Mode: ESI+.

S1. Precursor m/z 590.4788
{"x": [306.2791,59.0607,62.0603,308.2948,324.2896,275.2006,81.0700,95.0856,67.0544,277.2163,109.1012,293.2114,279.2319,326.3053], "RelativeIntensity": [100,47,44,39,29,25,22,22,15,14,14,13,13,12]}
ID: Tentative composition C36H64NO5+. A better scan would help confirm this. Estimated probability 0.87. Retention 9.6 min.
Peak formulas, by exact mass: 67.0544: C5H7+; 81.0700: C6H9+; 95.0856: C7H11+; 109.1012: C8H13+; 275.2006: C18H27O2+; 277.2163: C18H29O2+; 279.2319: C18H31O2+; 293.2114: C18H29O3+; 306.2791: C20H36NO+; 308.2948: C20H38NO+; 324.2896: C20H38NO2+; 326.3053: C20H40NO2+

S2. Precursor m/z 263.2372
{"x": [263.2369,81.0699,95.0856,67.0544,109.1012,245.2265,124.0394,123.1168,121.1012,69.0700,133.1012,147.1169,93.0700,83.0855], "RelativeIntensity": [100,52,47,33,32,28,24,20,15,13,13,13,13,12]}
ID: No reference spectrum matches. No formula scored well. Neutral losses: H2O to 245.2265. Small ions: 147.1169 C11H15+, 133.1012 C10H13+, 123.1168 C9H15+, 121.1012 C9H13+, 109.1012 C8H13+, 95.0856 C7H11+, 93.0700 C7H9+, 83.0855 C6H11+, 81.0699 C6H9+, 69.0700 C5H9+, 67.0544 C5H7+. Retention 9.6 min.

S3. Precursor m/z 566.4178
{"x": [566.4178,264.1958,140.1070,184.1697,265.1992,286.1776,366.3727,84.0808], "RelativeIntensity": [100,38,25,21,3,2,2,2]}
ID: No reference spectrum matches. Candidate ion formulas, none certain: C29H61NO7P+, score 0.74. Top candidate: [M+H]+ of C29H60NO7P. If C29H61NO7P+: assigned ions: 366.3727 C24H48NO+, 286.1776 C11H29NO5P+, 264.1958 C16H26NO2+, 184.1697 C11H22NO+, 140.1070 C8H14NO+, 84.0808 C5H10N+. Retention 9.6 min.

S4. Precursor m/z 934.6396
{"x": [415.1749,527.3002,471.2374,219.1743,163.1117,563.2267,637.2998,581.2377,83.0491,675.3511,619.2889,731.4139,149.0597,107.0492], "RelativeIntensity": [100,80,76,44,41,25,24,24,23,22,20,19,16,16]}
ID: Likely CC(C)(C)c1cc(CCC(=O)OCC(CO)(COC(=O)CCc2cc(C(C)(C)C)c(O)c(C(C)(C)C)c2)COC(=O)CCc2cc(C(C)(C)C)c(O)c(C(C)(C)C)c2)cc(C(C)(C)C)c1O (C56H84O10, [M+NH4]+). Estimated probability 0.75. Retention 9.6 min.
Peak formulas, by exact mass: 83.0491: C5H7O+; 107.0492: C7H7O+ hydroxybenzyl; 149.0597: C9H9O2+; 163.1117: C11H15O+; 219.1743: C15H23O+ (*Cc1cc(C(C)(C)C)c(O)c(C(C)(C)C)c1); 415.1749: C23H27O7+; 471.2374: C27H35O7+; 527.3002: C31H43O7+; 581.2377: C32H37O10+; 637.2998: C36H45O10+
Structure candidates for C56H84O10 [M+NH4]+, most likely first: CC(C)(C)c1cc(CCC(=O)OCC(CO)(COC(=O)CCc2cc(C(C)(C)C)c(O)c(C(C)(C)C)c2)COC(=O)CCc2cc(C(C)(C)C)c(O)c(C(C)(C)C)c2)cc(C(C)(C)C)c1O: 0.75; something else: 0.25

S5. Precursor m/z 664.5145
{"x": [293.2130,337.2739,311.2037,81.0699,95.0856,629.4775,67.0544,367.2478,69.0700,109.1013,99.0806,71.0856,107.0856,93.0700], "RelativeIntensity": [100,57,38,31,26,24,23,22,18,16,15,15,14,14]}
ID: Tentative composition C39H70NO7+. A better scan would help confirm this. Estimated probability 0.78. Retention 9.6 min.
Peak formulas, by exact mass: 67.0544: C5H7+; 69.0700: C5H9+; 71.0856: C5H11+; 81.0699: C6H9+; 93.0700: C7H9+; 95.0856: C7H11+; 99.0806: C6H11O+; 107.0856: C8H11+; 109.1013: C8H13+; 293.2130: C21H27N+•; 337.2739: C21H37O3+; 367.2478: C21H35O5+; 629.4775: C39H65O6+ (loss of H2O + NH3)

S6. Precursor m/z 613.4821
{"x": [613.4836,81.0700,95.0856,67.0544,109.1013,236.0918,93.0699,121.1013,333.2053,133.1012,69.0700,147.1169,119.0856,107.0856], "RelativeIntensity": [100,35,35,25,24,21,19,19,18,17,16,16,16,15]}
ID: Tentative composition C39H65O5+. Retention 9.6 min.
Peak formulas, by exact mass: 67.0544: C5H7+; 69.0700: C5H9+; 81.0700: C6H9+; 93.0699: C7H9+; 95.0856: C7H11+; 107.0856: C8H11+; 109.1013: C8H13+; 119.0856: C9H11+; 121.1013: C9H13+; 133.1012: C10H13+; 147.1169: C11H15+; 333.2053: C20H29O4+; 613.4836: C39H65O5+ precursor

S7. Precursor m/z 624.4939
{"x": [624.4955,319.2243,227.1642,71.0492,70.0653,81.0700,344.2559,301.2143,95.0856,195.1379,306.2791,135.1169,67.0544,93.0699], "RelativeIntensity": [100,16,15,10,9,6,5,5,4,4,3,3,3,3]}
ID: Tentative composition C38H67NNaO4+. This ion alone may not settle the call. Estimated probability 0.68. Retention 9.7 min.
Peak formulas, by exact mass: 67.0544: C5H7+; 70.0653: C4H8N+; 71.0492: C4H7O+; 81.0700: C6H9+; 93.0699: C7H9+; 95.0856: C7H11+; 135.1169: C10H15+; 195.1379: C12H19O2+; 227.1642: C13H23O3+; 301.2143: C18H30NaO2+; 306.2791: C20H36NO+; 319.2243: C18H32NaO3+; 344.2559: C20H35NNaO2+; 624.4955: C38H67NNaO4+ precursor

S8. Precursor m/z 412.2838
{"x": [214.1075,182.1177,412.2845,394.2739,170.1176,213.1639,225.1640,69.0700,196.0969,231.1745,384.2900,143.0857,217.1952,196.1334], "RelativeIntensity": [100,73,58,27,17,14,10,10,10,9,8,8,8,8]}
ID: The ion is C26H38NO3+. Estimated probability 0.99. Retention 9.7 min.
Peak formulas, by exact mass: 69.0700: C5H9+; 143.0857: C11H11+; 170.1176: C9H16NO2+; 182.1177: C10H16NO2+; 196.0969: C10H14NO3+; 196.1334: C11H18NO2+; 213.1639: C16H21+ (loss of C10H17NO3); 217.1952: C16H25+ (loss of C10H13NO3); 225.1640: C17H21+ (loss of C9H17NO3); 231.1745: C16H23O+ (loss of C10H15NO2); 384.2900: C25H38NO2+ (loss of CO); 394.2739: C26H36NO2+ (loss of H2O); 412.2845: C26H38NO3+ precursor

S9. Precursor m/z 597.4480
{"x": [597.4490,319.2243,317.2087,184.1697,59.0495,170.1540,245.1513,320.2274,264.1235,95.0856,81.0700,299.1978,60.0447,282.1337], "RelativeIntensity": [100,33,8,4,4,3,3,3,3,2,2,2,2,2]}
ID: Tentative composition C36H62NaO5+. Estimated probability 0.52. Retention 9.7 min.
Peak formulas, by exact mass: 59.0495: C3H7O+; 81.0700: C6H9+; 95.0856: C7H11+; 245.1513: C14H22NaO2+; 299.1978: C18H28NaO2+; 317.2087: C18H30NaO3+; 319.2243: C18H32NaO3+; 597.4490: C36H62NaO5+ precursor

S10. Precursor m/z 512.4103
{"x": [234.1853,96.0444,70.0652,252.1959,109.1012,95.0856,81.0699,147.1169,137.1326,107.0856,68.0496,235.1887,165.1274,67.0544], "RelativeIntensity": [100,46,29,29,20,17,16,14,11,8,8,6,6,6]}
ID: Tentative composition C33H54NO3+. Estimated probability 0.63. Retention 9.7 min.
Peak formulas, by exact mass: 67.0544: C5H7+; 68.0496: C4H6N+; 70.0652: C4H8N+; 81.0699: C6H9+; 95.0856: C7H11+; 96.0444: C5H6NO+; 107.0856: C8H11+; 109.1012: C8H13+; 137.1326: C10H17+; 147.1169: C11H15+; 165.1274: C11H17O+; 234.1853: C15H24NO+; 252.1959: C15H26NO2+

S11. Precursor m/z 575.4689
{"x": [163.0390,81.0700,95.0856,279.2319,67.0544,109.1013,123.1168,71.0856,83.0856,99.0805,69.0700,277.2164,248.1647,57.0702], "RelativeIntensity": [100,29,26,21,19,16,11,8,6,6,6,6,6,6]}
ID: Tentative composition C36H63O5+. A better scan would help confirm this. Estimated probability 0.60. Retention 9.7 min.
Peak formulas, by exact mass: 57.0702: C4H9+; 67.0544: C5H7+; 69.0700: C5H9+; 71.0856: C5H11+; 81.0700: C6H9+; 83.0856: C6H11+; 95.0856: C7H11+; 99.0805: C6H11O+; 109.1013: C8H13+; 123.1168: C9H15+; 163.0390: C9H7O3+; 277.2164: C18H29O2+; 279.2319: C18H31O2+

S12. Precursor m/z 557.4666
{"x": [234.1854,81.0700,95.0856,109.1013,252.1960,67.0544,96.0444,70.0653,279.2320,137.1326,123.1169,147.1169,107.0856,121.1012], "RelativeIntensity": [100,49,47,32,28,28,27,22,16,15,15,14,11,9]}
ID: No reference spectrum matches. Candidate ion formulas, none certain: C35H61N2O3+, score 0.24. Small ions: 147.1169 C11H15+, 137.1326 C10H17+, 123.1169 C9H15+, 121.1012 C9H13+, 109.1013 C8H13+, 107.0856 C8H11+, 96.0444 C5H6NO+, 95.0856 C7H11+, 81.0700 C6H9+, 70.0653 C4H8N+, 67.0544 C5H7+. Retention 9.7 min.

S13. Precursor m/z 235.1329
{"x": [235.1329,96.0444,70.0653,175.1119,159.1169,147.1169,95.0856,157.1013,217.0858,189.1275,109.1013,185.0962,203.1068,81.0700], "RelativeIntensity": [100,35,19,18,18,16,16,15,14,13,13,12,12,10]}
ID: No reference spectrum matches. No formula scored well. Neutral losses: CH4O to 203.1068, CH2O2 to 189.1275, C2H4O2 to 175.1119. Small ions: 159.1169 C12H15+, 157.1013 C12H13+, 147.1169 C11H15+, 109.1013 C8H13+, 95.0856 C7H11+, 81.0700 C6H9+, 70.0653 C4H8N+. Retention 9.7 min.

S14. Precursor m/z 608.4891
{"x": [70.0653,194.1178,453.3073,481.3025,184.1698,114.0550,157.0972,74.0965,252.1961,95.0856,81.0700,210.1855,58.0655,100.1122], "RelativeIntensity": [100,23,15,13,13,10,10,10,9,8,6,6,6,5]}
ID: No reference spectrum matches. No formula scored well. Small ions: 157.0972 C7H13N2O2+, 114.0550 C5H8NO2+, 95.0856 C7H11+, 81.0700 C6H9+, 74.0965 C4H12N+, 70.0653 C4H8N+, 58.0655 C3H8N+. Retention 9.7 min.

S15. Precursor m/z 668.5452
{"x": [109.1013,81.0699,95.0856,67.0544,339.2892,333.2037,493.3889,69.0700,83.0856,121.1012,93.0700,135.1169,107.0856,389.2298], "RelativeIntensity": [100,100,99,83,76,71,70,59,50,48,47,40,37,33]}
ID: Tentative composition C39H74NO7+. Estimated probability 0.85. Retention 9.7 min.
Peak formulas, by exact mass: 67.0544: C5H7+; 69.0700: C5H9+; 81.0699: C6H9+; 83.0856: C6H11+; 93.0700: C7H9+; 95.0856: C7H11+; 107.0856: C8H11+; 109.1013: C8H13+; 121.1012: C9H13+; 135.1169: C10H15+; 339.2892: C21H39O3+; 493.3889: C30H53O5+ (loss of C9H21NO2)

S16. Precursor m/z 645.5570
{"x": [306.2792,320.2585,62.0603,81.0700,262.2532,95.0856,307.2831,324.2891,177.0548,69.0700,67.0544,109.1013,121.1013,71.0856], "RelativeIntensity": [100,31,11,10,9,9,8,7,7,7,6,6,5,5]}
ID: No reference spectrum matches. Candidate ion formulas, none certain: C40H73N2O4+, score 0.70. If C40H73N2O4+: peaks explained: 324.2891 C20H38NO2+, 320.2585 C20H34NO2+, 306.2792 C20H36NO+, 262.2532 C18H32N+, 177.0548 C10H9O3+, 121.1013 C9H13+, 109.1013 C8H13+, 95.0856 C7H11+, 81.0700 C6H9+, 71.0856 C5H11+, 69.0700 C5H9+, 67.0544 C5H7+, 62.0603 C2H8NO+. Retention 9.8 min.

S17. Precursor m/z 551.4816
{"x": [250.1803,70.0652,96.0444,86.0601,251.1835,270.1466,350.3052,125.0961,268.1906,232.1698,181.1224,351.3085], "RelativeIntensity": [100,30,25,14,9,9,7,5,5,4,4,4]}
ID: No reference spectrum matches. No formula scored well. Small ions: 125.0961 C8H13O+, 96.0444 C5H6NO+, 86.0601 C4H8NO+, 70.0652 C4H8N+. Retention 9.8 min.

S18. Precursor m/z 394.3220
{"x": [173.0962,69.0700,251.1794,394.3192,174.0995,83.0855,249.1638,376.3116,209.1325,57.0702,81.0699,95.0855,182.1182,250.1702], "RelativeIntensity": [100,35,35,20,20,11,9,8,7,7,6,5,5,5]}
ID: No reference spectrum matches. No formula scored well. Small ions: 83.0855 C6H11+, 81.0699 C6H9+, 69.0700 C5H9+, 57.0702 C4H9+. Retention 9.8 min.

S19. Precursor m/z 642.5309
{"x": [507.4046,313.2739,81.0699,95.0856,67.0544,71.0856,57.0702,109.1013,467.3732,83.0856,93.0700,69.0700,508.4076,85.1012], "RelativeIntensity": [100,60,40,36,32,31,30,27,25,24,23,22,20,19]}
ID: Tentative composition C37H72NO7+. A better scan would help confirm this. Estimated probability 0.69. Retention 9.8 min.
Peak formulas, by exact mass: 57.0702: C4H9+; 67.0544: C5H7+; 69.0700: C5H9+; 71.0856: C5H11+; 81.0699: C6H9+; 83.0856: C6H11+; 85.1012: C6H13+; 93.0700: C7H9+; 95.0856: C7H11+; 109.1013: C8H13+; 313.2739: C19H37O3+; 467.3732: C28H51O5+ (loss of C9H21NO2)

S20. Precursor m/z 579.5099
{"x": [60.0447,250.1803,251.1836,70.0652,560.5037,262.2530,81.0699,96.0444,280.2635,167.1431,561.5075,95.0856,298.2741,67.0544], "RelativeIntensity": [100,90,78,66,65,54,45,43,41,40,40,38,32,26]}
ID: Tentative composition C35H67N2O4+. This ion alone may not settle the call. Estimated probability 0.80. Retention 9.8 min.
Peak formulas, by exact mass: 60.0447: C2H6NO+; 67.0544: C5H7+; 70.0652: C4H8N+; 81.0699: C6H9+; 95.0856: C7H11+; 96.0444: C5H6NO+; 167.1431: C11H19O+; 250.1803: C15H24NO2+; 262.2530: C18H32N+; 280.2635: C18H34NO+; 298.2741: C18H36NO2+

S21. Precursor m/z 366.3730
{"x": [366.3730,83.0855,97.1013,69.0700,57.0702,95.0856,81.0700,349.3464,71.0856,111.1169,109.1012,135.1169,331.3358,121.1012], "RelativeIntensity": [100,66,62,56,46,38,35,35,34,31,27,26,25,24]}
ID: C24H48NO+; most likely C24H47NO as [M+H]+. No structure assigned. Class: Fatty Acyls. Estimated probability 0.95. Retention 9.8 min.
Peak formulas, by exact mass: 57.0702: C4H9+; 69.0700: C5H9+; 71.0856: C5H11+; 81.0700: C6H9+; 83.0855: C6H11+; 95.0856: C7H11+; 97.1013: C7H13+; 109.1012: C8H13+; 111.1169: C8H15+; 121.1012: C9H13+; 135.1169: C10H15+; 331.3358: C24H43+ (loss of H2O + NH3); 349.3464: C24H45O+ (loss of NH3); 366.3730: C24H48NO+ precursor

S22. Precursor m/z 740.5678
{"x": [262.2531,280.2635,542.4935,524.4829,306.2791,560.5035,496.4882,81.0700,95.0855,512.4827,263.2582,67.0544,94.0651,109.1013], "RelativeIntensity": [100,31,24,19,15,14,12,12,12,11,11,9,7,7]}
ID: Likely the lipid HexCer 36:3;O3 (C42H77NO9, [M+H]+). Estimated probability 0.83. Retention 9.8 min.
Peak formulas, by exact mass: 67.0544: C5H7+; 81.0700: C6H9+; 94.0651: C6H8N+; 95.0855: C7H11+; 109.1013: C8H13+; 262.2531: C18H32N+; 280.2635: C18H34NO+; 306.2791: C20H36NO+; 496.4882: C35H62N+; 512.4827: C35H62NO+; 542.4935: C36H64NO2+ (loss of C6H14O7); 560.5035: C36H66NO3+ (loss of C6H12O6)

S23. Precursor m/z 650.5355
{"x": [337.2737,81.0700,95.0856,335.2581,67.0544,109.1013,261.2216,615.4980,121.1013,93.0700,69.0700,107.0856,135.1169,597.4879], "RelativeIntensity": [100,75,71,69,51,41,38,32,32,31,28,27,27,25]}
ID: Tentative composition C39H72NO6+. Retention 9.8 min.
Peak formulas, by exact mass: 67.0544: C5H7+; 69.0700: C5H9+; 81.0700: C6H9+; 93.0700: C7H9+; 95.0856: C7H11+; 107.0856: C8H11+; 109.1013: C8H13+; 121.1013: C9H13+; 135.1169: C10H15+; 261.2216: C18H29O+; 335.2581: C21H35O3+; 337.2737: C21H37O3+; 597.4879: C39H65O4+ (loss of 2 H2O + NH3); 615.4980: C39H67O5+ (loss of H2O + NH3)

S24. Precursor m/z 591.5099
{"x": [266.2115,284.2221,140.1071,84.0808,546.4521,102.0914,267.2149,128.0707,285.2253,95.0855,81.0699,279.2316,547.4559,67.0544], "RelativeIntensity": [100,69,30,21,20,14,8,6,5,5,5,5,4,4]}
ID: Tentative composition C36H67N2O4+. Estimated probability 0.83. Retention 9.8 min.
Peak formulas, by exact mass: 67.0544: C5H7+; 81.0699: C6H9+; 84.0808: C5H10N+; 95.0855: C7H11+; 102.0914: C5H12NO+; 128.0707: C6H10NO2+; 140.1071: C8H14NO+; 266.2115: C16H28NO2+; 279.2316: C18H31O2+; 284.2221: C16H30NO3+; 546.4521: C34H60NO4+ (loss of C2H7N)

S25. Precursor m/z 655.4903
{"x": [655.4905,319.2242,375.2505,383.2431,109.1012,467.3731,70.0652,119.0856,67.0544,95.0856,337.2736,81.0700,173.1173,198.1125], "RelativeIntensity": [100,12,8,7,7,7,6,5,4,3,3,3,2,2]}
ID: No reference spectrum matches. No formula scored well. Small ions: 173.1173 C9H17O3+, 119.0856 C9H11+, 109.1012 C8H13+, 95.0856 C7H11+, 81.0700 C6H9+, 70.0652 C4H8N+, 67.0544 C5H7+. Retention 9.8 min.

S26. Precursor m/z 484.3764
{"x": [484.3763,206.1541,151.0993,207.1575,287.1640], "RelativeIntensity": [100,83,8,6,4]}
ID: Tentative composition C29H51NNaO3+. This ion alone may not settle the call. Estimated probability 0.80. Retention 9.9 min.
Peak formulas, by exact mass: 206.1541: C13H20NO+; 484.3763: C29H51NNaO3+ precursor

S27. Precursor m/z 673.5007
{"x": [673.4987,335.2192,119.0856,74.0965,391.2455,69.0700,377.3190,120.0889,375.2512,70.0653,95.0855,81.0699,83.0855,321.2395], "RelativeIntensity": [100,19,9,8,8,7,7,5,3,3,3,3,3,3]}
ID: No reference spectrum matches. No formula scored well. Small ions: 119.0856 C9H11+, 95.0855 C7H11+, 83.0855 C6H11+, 81.0699 C6H9+, 74.0965 C4H12N+, 70.0653 C4H8N+, 69.0700 C5H9+. Retention 9.9 min.

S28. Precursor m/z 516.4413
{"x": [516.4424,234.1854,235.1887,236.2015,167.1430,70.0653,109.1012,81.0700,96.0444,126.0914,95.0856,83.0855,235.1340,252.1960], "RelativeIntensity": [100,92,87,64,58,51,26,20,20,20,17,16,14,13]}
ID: Tentative composition C33H58NO3+. Estimated probability 0.86. Retention 9.9 min.
Peak formulas, by exact mass: 70.0653: C4H8N+; 81.0700: C6H9+; 83.0855: C6H11+; 95.0856: C7H11+; 96.0444: C5H6NO+; 109.1012: C8H13+; 126.0914: C7H12NO+; 167.1430: C11H19O+; 234.1854: C15H24NO+; 235.1340: C14H19O3+; 236.2015: C15H26NO+; 252.1960: C15H26NO2+; 516.4424: C33H58NO3+ precursor

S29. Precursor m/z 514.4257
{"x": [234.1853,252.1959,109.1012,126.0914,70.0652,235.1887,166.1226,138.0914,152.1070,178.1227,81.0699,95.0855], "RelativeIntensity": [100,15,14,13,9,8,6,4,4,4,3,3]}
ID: Tentative composition C33H56NO3+. Estimated probability 0.82. Retention 9.9 min.
Peak formulas, by exact mass: 70.0652: C4H8N+; 109.1012: C8H13+; 126.0914: C7H12NO+; 138.0914: C8H12NO+; 152.1070: C9H14NO+; 166.1226: C10H16NO+; 178.1227: C11H16NO+; 234.1853: C15H24NO+; 252.1959: C15H26NO2+

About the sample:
Species named by the depositors: Alternaria
Acquired on: Q Exactive
This injection: time: 3 weeks; material: fungal culture extract; method: C18 reverse phase, positive ESI, Q Exactive; extract: ethyl acetate
Dataset: Chemical and Genetic Fungal Diversity
